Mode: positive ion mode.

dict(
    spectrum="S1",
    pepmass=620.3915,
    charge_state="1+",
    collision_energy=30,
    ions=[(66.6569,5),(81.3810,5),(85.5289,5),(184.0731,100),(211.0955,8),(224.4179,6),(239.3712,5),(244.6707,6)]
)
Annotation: Ion formula probably C31H59NO9P+. RT 271 s.
Peaks: 211.0955 C11H15O4+; 184.0731 C5H15NO4P+

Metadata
Species: Caenorhabditis elegans
Instrument: Thermo Orbitrap ID-X Tribrid
Run details: material: whole worms (day 1 adults); method: positive mode lipidomics, C18; genotype: osm-8(dr170) ptr-23(dr180) double mutant; medium: NGM plates with OP50, 51 mM NaCl; time: day 1 adult; chromatography: Reversed phase; Thermo Accucore Vanquish C18+ UHPLC (100 x 2.1mm, 1.5um)
Title: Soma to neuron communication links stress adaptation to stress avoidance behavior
